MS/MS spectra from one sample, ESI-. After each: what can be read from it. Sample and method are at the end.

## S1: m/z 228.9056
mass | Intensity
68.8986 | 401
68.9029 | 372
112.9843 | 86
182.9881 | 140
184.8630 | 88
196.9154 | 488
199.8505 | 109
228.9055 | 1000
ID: Reads as inorganic or metal-containing ion. Confidence 0.80. tR 1411 s. Energy setting: 21.5.

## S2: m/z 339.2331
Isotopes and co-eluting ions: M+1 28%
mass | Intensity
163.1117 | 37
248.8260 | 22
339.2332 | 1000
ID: [M-H]- of C23H32O2, probably 2,2`-Methylenebis(6-tert-butyl-p-cresol), Cc1cc(Cc2cc(C)cc(C(C)(C)C)c2O)c(O)c(C(C)(C)C)c1. tR 1410 s. Energy setting: 21.5.

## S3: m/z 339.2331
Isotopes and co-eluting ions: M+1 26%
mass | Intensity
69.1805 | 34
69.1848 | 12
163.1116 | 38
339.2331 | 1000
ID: Composition C23H31O2-; not identified further. This scan alone may not settle the call. tR 1420 s. Energy setting: 21.5.

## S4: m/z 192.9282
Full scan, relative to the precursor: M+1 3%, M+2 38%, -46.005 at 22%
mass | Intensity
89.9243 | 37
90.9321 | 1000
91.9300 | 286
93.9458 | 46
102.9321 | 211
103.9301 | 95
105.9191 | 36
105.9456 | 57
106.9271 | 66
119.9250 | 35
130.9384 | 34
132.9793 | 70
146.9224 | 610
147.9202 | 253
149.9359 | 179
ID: Reads as inorganic or metal-containing ion. Confidence 0.80. tR 1423 s. Energy setting: 21.5.

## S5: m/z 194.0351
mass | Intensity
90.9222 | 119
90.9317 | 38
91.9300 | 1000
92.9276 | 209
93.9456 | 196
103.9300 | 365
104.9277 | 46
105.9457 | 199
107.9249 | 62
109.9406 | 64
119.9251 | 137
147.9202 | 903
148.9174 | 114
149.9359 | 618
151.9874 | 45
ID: Reads as inorganic or metal-containing ion. Confidence 0.80. The spectrum may be mixed. tR 1420 s. Energy setting: 21.5.

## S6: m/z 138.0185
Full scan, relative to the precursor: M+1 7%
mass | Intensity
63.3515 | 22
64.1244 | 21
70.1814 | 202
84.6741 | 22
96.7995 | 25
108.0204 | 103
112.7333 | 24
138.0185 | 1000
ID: Reads as inorganic or metal-containing ion. This scan alone may not settle the call. Confidence 0.78. tR 1417 s. Energy setting: 21.5.

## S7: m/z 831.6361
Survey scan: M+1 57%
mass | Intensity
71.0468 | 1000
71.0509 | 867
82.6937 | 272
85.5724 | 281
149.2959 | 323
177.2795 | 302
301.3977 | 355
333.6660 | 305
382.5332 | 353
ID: Ion formula probably C50H87O9-. This scan alone may not settle the call. Much of the strong signal is not assigned to this ion. tR 1418 s. Energy setting: 21.5.

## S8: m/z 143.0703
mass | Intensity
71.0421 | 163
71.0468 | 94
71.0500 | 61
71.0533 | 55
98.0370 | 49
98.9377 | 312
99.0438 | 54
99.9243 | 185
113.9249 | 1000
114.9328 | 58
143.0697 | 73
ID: Reads as inorganic or metal-containing ion. Confidence 0.80. The spectrum may be mixed. tR 1410 s. Energy setting: 21.5.

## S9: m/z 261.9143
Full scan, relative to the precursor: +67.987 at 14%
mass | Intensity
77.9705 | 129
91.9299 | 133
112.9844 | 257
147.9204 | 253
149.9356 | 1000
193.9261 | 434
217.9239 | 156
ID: Reads as inorganic or metal-containing ion. Confidence 0.80. tR 1419 s. Energy setting: 21.5.

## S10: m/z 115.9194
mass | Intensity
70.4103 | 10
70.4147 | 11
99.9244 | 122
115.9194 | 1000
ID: Reads as inorganic or metal-containing ion. This scan alone may not settle the call. Confidence 0.78. tR 1419 s. Energy setting: 21.5.

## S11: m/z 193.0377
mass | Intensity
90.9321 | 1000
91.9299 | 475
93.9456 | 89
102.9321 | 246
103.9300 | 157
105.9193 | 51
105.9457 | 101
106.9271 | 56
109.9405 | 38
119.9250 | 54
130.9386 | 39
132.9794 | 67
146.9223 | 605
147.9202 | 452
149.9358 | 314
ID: Reads as inorganic or metal-containing ion. Confidence 0.80. The spectrum may be mixed. tR 1422 s. Energy setting: 21.5.

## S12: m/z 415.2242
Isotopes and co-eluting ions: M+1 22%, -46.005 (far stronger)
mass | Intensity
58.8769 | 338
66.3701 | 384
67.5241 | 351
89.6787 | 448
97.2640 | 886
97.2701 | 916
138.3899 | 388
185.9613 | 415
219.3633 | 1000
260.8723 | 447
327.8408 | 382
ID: Ion formula probably C23H31N2O5-. This ion alone may not settle the call. Much of the strong signal is not assigned to this ion. tR 1421 s. Energy setting: 21.5.

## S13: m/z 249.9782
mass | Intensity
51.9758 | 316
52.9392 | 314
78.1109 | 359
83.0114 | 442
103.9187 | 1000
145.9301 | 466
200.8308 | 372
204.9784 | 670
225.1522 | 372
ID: Reads as inorganic or metal-containing ion. Confidence 0.65. The spectrum may be mixed. tR 1414 s. Energy setting: 21.5.

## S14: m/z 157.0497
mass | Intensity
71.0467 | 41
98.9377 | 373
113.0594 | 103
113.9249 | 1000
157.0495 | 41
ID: Reads as inorganic or metal-containing ion. Confidence 0.80. The spectrum may be mixed. tR 1416 s. Energy setting: 21.5.

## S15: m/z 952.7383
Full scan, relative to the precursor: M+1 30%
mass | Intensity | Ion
105.8572 | 26 | 
105.8636 | 54 | 
125.0845 | 19 | 
129.8710 | 21 | 
219.2704 | 39 | 
255.2333 | 149 | C16H31O2-
279.2332 | 440 | C18H31O2-
293.2043 | 20 | 
451.1861 | 21 | 
889.6494 | 22 | 
952.7382 | 1000 | precursor
ID: Ion C55H103NO9P-, likely [M-H]- of C55H104NO9P; structure open. Class: Glycerophospholipids. Confidence 0.95. tR 1418 s. Energy setting: 21.5.
Candidates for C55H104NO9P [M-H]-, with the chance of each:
  CCCCCC=CCC=CCCCCCCCC(=O)OCC(COP(=O)(O)OCCNC(=O)CCCCCCCCCCCCCCC)OC(=O)CCCCCCCCCCCCCCC, p=19%
  CCCCCCC=CC=CCCCCCCCC(=O)OC(COC(=O)CCCCCCCCCCCCCCC)COP(=O)(O)OCCNC(=O)CCCCCCCCCCCCCCC, p=18%
  CCCCCC=CCC=CCCCCCCCC(=O)OCC(COP(=O)(O)OCCNC(=O)CCCCCCCCCCCCCCCCC)OC(=O)CCCCCCCCCCCCC, p=4%
  none of these, p=59%

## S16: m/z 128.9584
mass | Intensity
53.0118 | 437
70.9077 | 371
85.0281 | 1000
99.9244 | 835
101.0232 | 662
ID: Reads as inorganic or metal-containing ion. This scan alone may not settle the call. Confidence 0.78. The spectrum may be mixed. tR 1414 s. Energy setting: 21.5.

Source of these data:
Source: Solanum lycopersicum
MS platform: Thermo Q Exactive Plus Orbitrap
Study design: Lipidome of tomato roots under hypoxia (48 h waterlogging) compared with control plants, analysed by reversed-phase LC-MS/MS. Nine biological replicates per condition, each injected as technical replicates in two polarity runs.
Sample metadata: strain: Moneymaker; method: C30 reversed phase, negative mode; extract: isopropanol/chloroform/methanol lipid extraction; treatment: control (no waterlogging); material: roots
Project: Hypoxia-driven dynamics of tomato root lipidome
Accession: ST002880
